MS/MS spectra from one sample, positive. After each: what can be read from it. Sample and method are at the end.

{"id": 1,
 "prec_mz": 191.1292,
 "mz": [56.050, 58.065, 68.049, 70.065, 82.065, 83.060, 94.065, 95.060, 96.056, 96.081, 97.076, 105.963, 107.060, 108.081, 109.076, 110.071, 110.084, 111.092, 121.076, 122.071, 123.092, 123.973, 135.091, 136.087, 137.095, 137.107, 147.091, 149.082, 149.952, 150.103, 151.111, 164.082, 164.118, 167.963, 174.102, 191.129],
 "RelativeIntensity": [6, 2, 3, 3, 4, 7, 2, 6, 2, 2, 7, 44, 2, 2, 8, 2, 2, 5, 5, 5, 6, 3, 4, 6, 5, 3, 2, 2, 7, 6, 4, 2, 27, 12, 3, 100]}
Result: The ion is C10H15N4+. This ion alone may not settle the call. tR 1.1 min.
Assigned peaks: 191.129 precursor; 174.102 C10H12N3+ (loss of NH3); 164.118 C9H14N3+ (loss of HCN); 150.103 C8H12N3+ (loss of C2H3N); 149.082 C7H9N4+ (loss of C3H6); 147.091 C9H11N2+ (loss of CH4N2); 137.107 C8H13N2+ (loss of C2H2N2); 137.095 C7H11N3+•; 136.087 C7H10N3+ (loss of C3H5N); 135.091 C8H11N2+ (loss of C2H4N2); 123.092 C7H11N2+ (loss of C3H4N2); 122.071 C6H8N3+ (loss of C4H7N); 121.076 C7H9N2+ (loss of C3H6N2); 111.092 C6H11N2+ (loss of C4H4N2); 110.071 C5H8N3+ (loss of C5H7N); 109.076 C6H9N2+ (loss of C4H6N2); 108.081 C7H10N+ (loss of C3H5N3); 107.060 C6H7N2+ (loss of C4H8N2); 97.076 C5H9N2+ (loss of C5H6N2); 96.081 C6H10N+ (loss of C4H5N3); 96.056 C4H6N3+ (loss of C6H9N); 95.060 C5H7N2+ (loss of C5H8N2); 94.065 C6H8N+ (loss of C4H7N3); 83.060 C4H7N2+ (loss of C6H8N2); 82.065 C5H8N+ (loss of C5H7N3); 70.065 C4H8N+ (loss of C6H7N3); 68.049 C4H6N+ (loss of C6H9N3); 58.065 C3H8N+ (loss of C7H7N3); 56.050 C3H6N+ (loss of C7H9N3)

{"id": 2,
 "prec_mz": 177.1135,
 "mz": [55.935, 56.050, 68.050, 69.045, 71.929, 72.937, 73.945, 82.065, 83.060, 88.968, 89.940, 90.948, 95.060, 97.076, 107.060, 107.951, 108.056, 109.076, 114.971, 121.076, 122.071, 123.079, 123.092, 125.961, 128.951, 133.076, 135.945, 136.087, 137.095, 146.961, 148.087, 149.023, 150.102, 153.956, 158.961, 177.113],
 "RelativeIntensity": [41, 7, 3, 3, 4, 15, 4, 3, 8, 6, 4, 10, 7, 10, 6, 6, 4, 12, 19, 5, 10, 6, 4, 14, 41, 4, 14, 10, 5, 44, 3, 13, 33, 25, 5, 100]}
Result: Tentative composition C9H13N4+. Much of the strong signal is not assigned to this ion. tR 1.1 min.

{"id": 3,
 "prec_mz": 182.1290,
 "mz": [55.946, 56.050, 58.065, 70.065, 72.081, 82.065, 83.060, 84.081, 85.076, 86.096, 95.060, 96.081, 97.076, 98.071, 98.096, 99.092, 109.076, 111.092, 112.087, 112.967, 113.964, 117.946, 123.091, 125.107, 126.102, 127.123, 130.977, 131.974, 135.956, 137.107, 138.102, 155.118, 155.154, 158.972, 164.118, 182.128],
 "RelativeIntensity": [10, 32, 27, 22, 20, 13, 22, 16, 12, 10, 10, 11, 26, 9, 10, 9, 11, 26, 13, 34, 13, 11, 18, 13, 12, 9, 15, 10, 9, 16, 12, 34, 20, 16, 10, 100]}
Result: The ion is C9H16N3O+. This ion alone may not settle the call. tR 1.1 min.
Assigned peaks: 182.128 precursor; 164.118 C9H14N3+ (loss of H2O); 155.118 C8H15N2O+ (loss of HCN); 138.102 C7H12N3+ (loss of C2H4O); 137.107 C8H13N2+ (loss of CH3NO); 127.123 C7H15N2+ (loss of C2HNO); 126.102 C6H12N3+ (loss of C3H4O); 125.107 C7H13N2+ (loss of C2H3NO); 123.091 C7H11N2+ (loss of C2H5NO); 112.087 C5H10N3+ (loss of C4H6O); 111.092 C6H11N2+ (loss of C3H5NO); 109.076 C6H9N2+ (loss of C3H7NO); 99.092 C5H11N2+ (loss of C4H5NO); 98.096 C6H12N+ (loss of C3H4N2O); 98.071 C4H8N3+ (loss of C5H8O); 97.076 C5H9N2+ (loss of C4H7NO); 96.081 C6H10N+ (loss of C3H6N2O); 95.060 C5H7N2+ (loss of C4H9NO); 86.096 C5H12N+ (loss of C4H4N2O); 85.076 C4H9N2+ (loss of C5H7NO); 84.081 C5H10N+ (loss of C4H6N2O); 83.060 C4H7N2+ (loss of C5H9NO); 82.065 C5H8N+ (loss of C4H8N2O); 72.081 C4H10N+ (loss of C5H6N2O); 70.065 C4H8N+ (loss of C5H8N2O); 58.065 C3H8N+ (loss of C6H8N2O); 56.050 C3H6N+ (loss of C6H10N2O)

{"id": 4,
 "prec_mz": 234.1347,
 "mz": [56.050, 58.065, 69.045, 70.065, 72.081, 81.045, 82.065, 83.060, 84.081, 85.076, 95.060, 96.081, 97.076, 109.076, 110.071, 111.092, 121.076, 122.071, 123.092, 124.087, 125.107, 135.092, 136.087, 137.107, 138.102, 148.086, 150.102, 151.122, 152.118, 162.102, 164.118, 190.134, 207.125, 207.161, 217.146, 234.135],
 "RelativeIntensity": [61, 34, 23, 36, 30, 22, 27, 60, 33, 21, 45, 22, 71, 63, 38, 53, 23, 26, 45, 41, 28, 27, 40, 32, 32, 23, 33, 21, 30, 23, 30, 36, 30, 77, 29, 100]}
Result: Low-mass fragments fit 164.118 C9H14N3+, 162.102 C9H12N3+, 152.118 C8H14N3+, 151.122 C9H15N2+, 150.102 C8H12N3+, 148.086 C8H10N3+, 138.102 C7H12N3+, 137.107 C8H13N2+, 136.087 C7H10N3+, 135.092 C8H11N2+, 125.107 C7H13N2+, 124.087 C6H10N3+, 123.092 C7H11N2+, 122.071 C6H8N3+, 121.076 C7H9N2+, 111.092 C6H11N2+, 110.071 C5H8N3+, 109.076 C6H9N2+, 97.076 C5H9N2+, 96.081 C6H10N+, 95.060 C5H7N2+, 85.076 C4H9N2+, 84.081 C5H10N+, 83.060 C4H7N2+, 82.065 C5H8N+, 81.045 C4H5N2+, 72.081 C4H10N+, 70.065 C4H8N+, 69.045 C3H5N2+, 58.065 C3H8N+, 56.050 C3H6N+. Possible markers: 110.071 (histidine immonium), 84.081 (lysine or pipecolate immonium), 70.065 (proline immonium). No confident formula. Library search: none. tR 1.0 min.

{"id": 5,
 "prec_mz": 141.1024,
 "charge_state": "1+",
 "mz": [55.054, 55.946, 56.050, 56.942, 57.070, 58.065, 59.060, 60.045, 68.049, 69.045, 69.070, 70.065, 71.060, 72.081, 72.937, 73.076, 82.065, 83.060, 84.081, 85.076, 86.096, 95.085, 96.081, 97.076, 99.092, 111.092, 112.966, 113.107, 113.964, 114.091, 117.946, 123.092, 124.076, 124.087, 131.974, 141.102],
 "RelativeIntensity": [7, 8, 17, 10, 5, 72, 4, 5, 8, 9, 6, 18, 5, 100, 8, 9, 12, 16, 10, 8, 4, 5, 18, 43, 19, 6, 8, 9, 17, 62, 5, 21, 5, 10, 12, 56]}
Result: Ion C7H13N2O+, likely [M+H]+ of C7H12N2O; structure open. tR 1.1 min.
Assigned peaks: 141.102 precursor; 124.076 C7H10NO+ (loss of NH3); 123.092 C7H11N2+ (loss of H2O); 114.091 C6H12NO+ (loss of HCN); 113.107 C6H13N2+ (loss of CO); 111.092 C6H11N2+ (loss of CH2O); 99.092 C5H11N2+ (loss of C2H2O); 97.076 C5H9N2+ (loss of C2H4O); 96.081 C6H10N+ (loss of CH3NO); 86.096 C5H12N+ (loss of C2HNO); 85.076 C4H9N2+ (loss of C3H4O); 84.081 C5H10N+ (loss of C2H3NO); 83.060 C4H7N2+ (loss of C3H6O); 82.065 C5H8N+ (loss of C2H5NO); 73.076 C3H9N2+ (loss of C4H4O); 72.081 C4H10N+ (loss of C3H3NO); 71.060 C3H7N2+ (loss of C4H6O); 70.065 C4H8N+ (loss of C3H5NO); 69.070 C5H9+ (loss of C2H4N2O); 69.045 C3H5N2+ (loss of C4H8O); 68.049 C4H6N+ (loss of C3H7NO); 60.045 C2H6NO+ (loss of C5H7N); 59.060 C2H7N2+ (loss of C5H6O); 58.065 C3H8N+ (loss of C4H5NO); 57.070 C4H9+ (loss of C3H4N2O); 56.050 C3H6N+ (loss of C4H7NO); 55.054 C4H7+ (loss of C3H6N2O)

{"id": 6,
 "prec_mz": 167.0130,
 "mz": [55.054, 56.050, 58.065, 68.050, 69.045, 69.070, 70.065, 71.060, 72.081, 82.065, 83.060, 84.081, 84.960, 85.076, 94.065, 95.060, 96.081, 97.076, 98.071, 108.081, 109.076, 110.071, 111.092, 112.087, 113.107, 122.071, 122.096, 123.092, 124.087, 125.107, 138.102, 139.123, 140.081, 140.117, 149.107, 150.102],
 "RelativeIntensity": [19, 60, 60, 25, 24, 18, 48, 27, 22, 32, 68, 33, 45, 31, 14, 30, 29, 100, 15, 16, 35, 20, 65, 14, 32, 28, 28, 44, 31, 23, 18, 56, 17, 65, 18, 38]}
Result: Low-mass fragments fit 71.060 C3H7N2+, 69.045 C3H5N2+. No confident formula. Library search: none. tR 1.0 min.

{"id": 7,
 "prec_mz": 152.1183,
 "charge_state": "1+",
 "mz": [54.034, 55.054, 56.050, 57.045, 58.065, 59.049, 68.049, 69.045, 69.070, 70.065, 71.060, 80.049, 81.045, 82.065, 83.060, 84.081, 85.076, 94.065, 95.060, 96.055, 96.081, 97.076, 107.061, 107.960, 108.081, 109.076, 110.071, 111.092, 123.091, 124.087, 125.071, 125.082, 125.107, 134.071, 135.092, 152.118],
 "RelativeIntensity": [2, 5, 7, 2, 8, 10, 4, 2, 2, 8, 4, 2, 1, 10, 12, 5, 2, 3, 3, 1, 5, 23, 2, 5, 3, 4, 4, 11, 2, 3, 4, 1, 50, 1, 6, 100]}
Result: Ion C8H14N3+, likely [M+H]+ of C8H13N3; structure open. tR 1.0 min.
Assigned peaks: 152.118 precursor; 135.092 C8H11N2+ (loss of NH3); 125.107 C7H13N2+ (loss of HCN); 124.087 C6H10N3+ (loss of C2H4); 111.092 C6H11N2+ (loss of C2H3N); 110.071 C5H8N3+ (loss of C3H6); 109.076 C6H9N2+ (loss of C2H5N); 108.081 C7H10N+ (loss of CH4N2); 107.061 C6H7N2+ (loss of C2H7N); 97.076 C5H9N2+ (loss of C3H5N); 96.081 C6H10N+ (loss of C2H4N2); 95.060 C5H7N2+ (loss of C3H7N); 94.065 C6H8N+ (loss of C2H6N2); 85.076 C4H9N2+ (loss of C4H5N); 84.081 C5H10N+ (loss of C3H4N2); 83.060 C4H7N2+ (loss of C4H7N); 82.065 C5H8N+ (loss of C3H6N2); 80.049 C5H6N+ (loss of C3H8N2); 71.060 C3H7N2+ (loss of C5H7N); 70.065 C4H8N+ (loss of C4H6N2); 69.070 C5H9+ (loss of C3H5N3); 69.045 C3H5N2+ (loss of C5H9N); 68.049 C4H6N+ (loss of C4H8N2); 58.065 C3H8N+ (loss of C5H6N2); 57.045 C2H5N2+ (loss of C6H9N); 56.050 C3H6N+ (loss of C5H8N2); 55.054 C4H7+ (loss of C4H7N3)
Structure candidates for C8H13N3 [M+H]+, most likely first: 1,5-diazabicyclo[3.2.2]nonane-6-carbonitrile, N#CC1CN2CCCN1CC2, p=10%; other, p=90%

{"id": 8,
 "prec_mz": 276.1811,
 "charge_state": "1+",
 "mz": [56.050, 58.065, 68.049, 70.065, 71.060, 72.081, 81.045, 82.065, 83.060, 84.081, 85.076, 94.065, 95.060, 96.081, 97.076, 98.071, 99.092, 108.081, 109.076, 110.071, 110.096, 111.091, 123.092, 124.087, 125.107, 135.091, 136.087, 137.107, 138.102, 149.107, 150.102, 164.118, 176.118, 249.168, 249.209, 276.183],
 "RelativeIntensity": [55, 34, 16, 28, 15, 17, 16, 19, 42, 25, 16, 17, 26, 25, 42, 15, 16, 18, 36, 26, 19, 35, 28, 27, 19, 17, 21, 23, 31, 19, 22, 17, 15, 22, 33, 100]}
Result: Low-mass fragments fit 164.118 C9H14N3+, 150.102 C8H12N3+, 138.102 C7H12N3+, 137.107 C8H13N2+, 136.087 C7H10N3+, 135.091 C8H11N2+, 125.107 C7H13N2+, 124.087 C6H10N3+, 123.092 C7H11N2+, 111.091 C6H11N2+, 110.096 C7H12N+, 110.071 C5H8N3+, 109.076 C6H9N2+, 99.092 C5H11N2+, 98.071 C4H8N3+, 97.076 C5H9N2+, 96.081 C6H10N+, 95.060 C5H7N2+, 85.076 C4H9N2+, 84.081 C5H10N+, 83.060 C4H7N2+, 82.065 C5H8N+, 81.045 C4H5N2+, 72.081 C4H10N+, 71.060 C3H7N2+, 70.065 C4H8N+, 68.049 C4H6N+, 58.065 C3H8N+, 56.050 C3H6N+. Possible markers: 110.071 (histidine immonium), 84.081 (lysine or pipecolate immonium), 70.065 (proline immonium). Ranked ion formulas (unconfirmed): C14H22N5O+, score 0.10. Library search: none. tR 1.0 min.

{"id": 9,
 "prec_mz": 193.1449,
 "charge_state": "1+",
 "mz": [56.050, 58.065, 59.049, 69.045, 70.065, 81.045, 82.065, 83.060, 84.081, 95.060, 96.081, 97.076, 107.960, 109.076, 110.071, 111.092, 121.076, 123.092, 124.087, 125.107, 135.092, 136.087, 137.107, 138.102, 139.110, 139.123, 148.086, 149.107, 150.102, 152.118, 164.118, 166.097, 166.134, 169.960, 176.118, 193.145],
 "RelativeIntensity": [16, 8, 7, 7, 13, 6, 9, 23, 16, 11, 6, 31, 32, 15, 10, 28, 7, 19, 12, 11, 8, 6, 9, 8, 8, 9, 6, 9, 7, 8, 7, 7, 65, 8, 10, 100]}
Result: Ion C10H17N4+, likely [M+H]+ of C10H16N4; structure open. tR 1.1 min.
Assigned peaks: 193.145 precursor; 176.118 C10H14N3+ (loss of NH3); 166.134 C9H16N3+ (loss of HCN); 164.118 C9H14N3+ (loss of CH3N); 152.118 C8H14N3+ (loss of C2H3N); 150.102 C8H12N3+ (loss of C2H5N); 149.107 C9H13N2+ (loss of CH4N2); 148.086 C8H10N3+ (loss of C2H7N); 139.123 C8H15N2+ (loss of C2H2N2); 138.102 C7H12N3+ (loss of C3H5N); 137.107 C8H13N2+ (loss of C2H4N2); 136.087 C7H10N3+ (loss of C3H7N); 135.092 C8H11N2+ (loss of C2H6N2); 125.107 C7H13N2+ (loss of C3H4N2); 124.087 C6H10N3+ (loss of C4H7N); 123.092 C7H11N2+ (loss of C3H6N2); 121.076 C7H9N2+ (loss of C3H8N2); 111.092 C6H11N2+ (loss of C4H6N2); 110.071 C5H8N3+ (loss of C5H9N); 109.076 C6H9N2+ (loss of C4H8N2); 97.076 C5H9N2+ (loss of C5H8N2); 96.081 C6H10N+ (loss of C4H7N3); 95.060 C5H7N2+ (loss of C5H10N2); 84.081 C5H10N+ (loss of C5H7N3); 83.060 C4H7N2+ (loss of C6H10N2); 82.065 C5H8N+ (loss of C5H9N3); 81.045 C4H5N2+ (loss of C6H12N2); 70.065 C4H8N+ (loss of C6H9N3); 69.045 C3H5N2+ (loss of C7H12N2); 58.065 C3H8N+ (loss of C7H9N3); 56.050 C3H6N+ (loss of C7H11N3)
Structure candidates for C10H16N4 [M+H]+, most likely first: 2-[5-(cyanomethyl)-1,5-diazocan-1-yl]acetonitrile, N#CCN1CCCN(CC#N)CCC1, p=13%; 1,4,8,11-tetrazacyclotetradeca-1,3,8,10-tetraene, C1=NCCCN=CC=NCCCN=C1, p=11%; other, p=76%

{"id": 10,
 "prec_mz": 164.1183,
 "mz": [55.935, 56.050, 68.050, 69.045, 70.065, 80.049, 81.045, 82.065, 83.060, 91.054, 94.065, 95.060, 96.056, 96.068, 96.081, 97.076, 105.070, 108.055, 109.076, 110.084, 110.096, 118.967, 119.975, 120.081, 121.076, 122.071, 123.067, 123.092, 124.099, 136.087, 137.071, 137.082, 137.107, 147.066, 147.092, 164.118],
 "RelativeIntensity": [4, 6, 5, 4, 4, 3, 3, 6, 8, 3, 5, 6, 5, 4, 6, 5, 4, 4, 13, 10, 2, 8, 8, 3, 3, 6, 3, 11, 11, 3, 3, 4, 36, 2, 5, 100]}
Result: Ion C9H14N3+, likely [M+H]+ of C9H13N3; structure open. tR 1.1 min.
Assigned peaks: 164.118 precursor; 147.092 C9H11N2+ (loss of NH3); 137.107 C8H13N2+ (loss of HCN); 136.087 C7H10N3+ (loss of C2H4); 123.092 C7H11N2+ (loss of C2H3N); 122.071 C6H8N3+ (loss of C3H6); 121.076 C7H9N2+ (loss of C2H5N); 120.081 C8H10N+ (loss of CH4N2); 110.096 C7H12N+ (loss of C2H2N2); 109.076 C6H9N2+ (loss of C3H5N); 108.055 C5H6N3+ (loss of C4H8); 105.070 C8H9+ (loss of CH5N3); 97.076 C5H9N2+ (loss of C4H5N); 96.081 C6H10N+ (loss of C3H4N2); 96.056 C4H6N3+ (loss of C5H8); 95.060 C5H7N2+ (loss of C4H7N); 94.065 C6H8N+ (loss of C3H6N2); 91.054 C7H7+ (loss of C2H7N3); 83.060 C4H7N2+ (loss of C5H7N); 82.065 C5H8N+ (loss of C4H6N2); 81.045 C4H5N2+ (loss of C5H9N); 80.049 C5H6N+ (loss of C4H8N2); 70.065 C4H8N+ (loss of C5H6N2); 69.045 C3H5N2+ (loss of C6H9N); 68.050 C4H6N+ (loss of C5H8N2); 56.050 C3H6N+ (loss of C6H8N2)

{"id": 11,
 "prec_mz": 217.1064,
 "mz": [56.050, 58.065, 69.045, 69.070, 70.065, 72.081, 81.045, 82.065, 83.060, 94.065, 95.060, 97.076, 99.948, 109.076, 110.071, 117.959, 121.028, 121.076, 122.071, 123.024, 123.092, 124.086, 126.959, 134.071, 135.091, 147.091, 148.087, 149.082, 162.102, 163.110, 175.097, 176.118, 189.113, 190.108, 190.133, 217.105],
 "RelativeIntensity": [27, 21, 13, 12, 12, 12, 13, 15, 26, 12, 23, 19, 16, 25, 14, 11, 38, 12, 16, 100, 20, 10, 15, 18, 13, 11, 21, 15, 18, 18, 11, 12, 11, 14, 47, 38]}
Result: Neutral losses: C2H2O to 175.097. Low-mass fragments fit 162.102 C9H12N3+, 148.087 C8H10N3+, 147.091 C9H11N2+, 135.091 C8H11N2+, 134.071 C7H8N3+, 124.086 C6H10N3+, 123.092 C7H11N2+, 122.071 C6H8N3+, 121.076 C7H9N2+, 110.071 C5H8N3+, 109.076 C6H9N2+, 97.076 C5H9N2+, 95.060 C5H7N2+, 94.065 C6H8N+, 83.060 C4H7N2+, 82.065 C5H8N+, 81.045 C4H5N2+, 72.081 C4H10N+, 70.065 C4H8N+, 69.070 C5H9+, 69.045 C3H5N2+, 58.065 C3H8N+, 56.050 C3H6N+. No confident formula. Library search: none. tR 1.0 min.

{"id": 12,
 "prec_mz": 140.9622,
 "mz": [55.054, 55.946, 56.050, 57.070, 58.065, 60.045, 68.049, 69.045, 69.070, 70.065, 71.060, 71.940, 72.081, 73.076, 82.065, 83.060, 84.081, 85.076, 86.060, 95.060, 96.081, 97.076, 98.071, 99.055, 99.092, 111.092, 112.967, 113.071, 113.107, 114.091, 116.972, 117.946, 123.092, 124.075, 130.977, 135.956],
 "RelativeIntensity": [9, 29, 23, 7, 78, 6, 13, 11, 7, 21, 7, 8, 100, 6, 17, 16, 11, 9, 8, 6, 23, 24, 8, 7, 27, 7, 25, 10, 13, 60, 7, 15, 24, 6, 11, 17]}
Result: Neutral losses: CO to 112.967. No confident formula. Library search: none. tR 1.0 min.

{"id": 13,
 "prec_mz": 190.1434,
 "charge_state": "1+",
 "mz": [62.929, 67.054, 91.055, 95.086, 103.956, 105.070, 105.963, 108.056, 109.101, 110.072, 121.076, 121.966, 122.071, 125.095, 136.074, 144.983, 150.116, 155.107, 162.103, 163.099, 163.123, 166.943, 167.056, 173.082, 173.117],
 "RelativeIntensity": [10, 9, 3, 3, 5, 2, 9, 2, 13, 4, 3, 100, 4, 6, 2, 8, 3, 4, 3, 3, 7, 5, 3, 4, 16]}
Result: Ion C9H20NO3+, likely [M+NH4]+ of C9H16O3; structure open. Much of the strong signal is not assigned to this ion. tR 1.2 min.

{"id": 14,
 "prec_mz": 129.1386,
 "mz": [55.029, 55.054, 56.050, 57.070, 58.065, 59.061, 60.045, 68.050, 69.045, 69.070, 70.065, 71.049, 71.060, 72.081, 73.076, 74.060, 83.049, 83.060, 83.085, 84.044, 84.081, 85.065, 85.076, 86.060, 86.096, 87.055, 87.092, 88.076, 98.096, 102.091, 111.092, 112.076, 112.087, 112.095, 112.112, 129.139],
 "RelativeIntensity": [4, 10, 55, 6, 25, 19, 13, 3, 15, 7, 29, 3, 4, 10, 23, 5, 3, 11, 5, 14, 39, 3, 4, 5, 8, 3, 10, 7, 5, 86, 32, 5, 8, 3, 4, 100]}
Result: Ion C7H17N2+, likely [M+H]+ of C7H16N2; structure open. tR 1.1 min.
Assigned peaks: 129.139 precursor; 112.112 C7H14N+ (loss of NH3); 98.096 C6H12N+ (loss of CH5N); 87.092 C4H11N2+ (loss of C3H6); 86.096 C5H12N+ (loss of C2H5N); 85.076 C4H9N2+ (loss of C3H8); 84.081 C5H10N+ (loss of C2H7N); 83.085 C6H11+ (loss of CH6N2); 73.076 C3H9N2+ (loss of C4H8); 72.081 C4H10N+ (loss of C3H7N); 71.060 C3H7N2+ (loss of C4H10); 70.065 C4H8N+ (loss of C3H9N); 69.070 C5H9+ (loss of C2H8N2); 59.061 C2H7N2+ (loss of C5H10); 58.065 C3H8N+ (loss of C4H9N); 57.070 C4H9+ (loss of C3H8N2); 56.050 C3H6N+ (loss of C4H11N); 55.054 C4H7+ (loss of C3H10N2)

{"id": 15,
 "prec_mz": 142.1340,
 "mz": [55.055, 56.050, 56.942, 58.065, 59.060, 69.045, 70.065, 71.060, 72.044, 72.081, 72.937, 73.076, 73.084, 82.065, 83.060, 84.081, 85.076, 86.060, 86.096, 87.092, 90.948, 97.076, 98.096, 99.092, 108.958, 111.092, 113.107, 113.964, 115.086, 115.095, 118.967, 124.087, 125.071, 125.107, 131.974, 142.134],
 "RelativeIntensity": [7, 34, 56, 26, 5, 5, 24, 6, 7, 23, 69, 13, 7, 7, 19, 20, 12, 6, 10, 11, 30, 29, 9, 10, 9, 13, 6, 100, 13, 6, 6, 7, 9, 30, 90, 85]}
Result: Tentative composition C7H16N3+. tR 1.1 min.

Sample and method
MS platform: Q Exactive
Study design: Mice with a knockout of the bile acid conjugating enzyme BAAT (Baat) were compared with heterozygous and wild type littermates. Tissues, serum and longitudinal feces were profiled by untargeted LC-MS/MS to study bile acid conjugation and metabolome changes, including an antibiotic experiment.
Run details: run type: blank
Project: BAAT knockout mouse metabolome
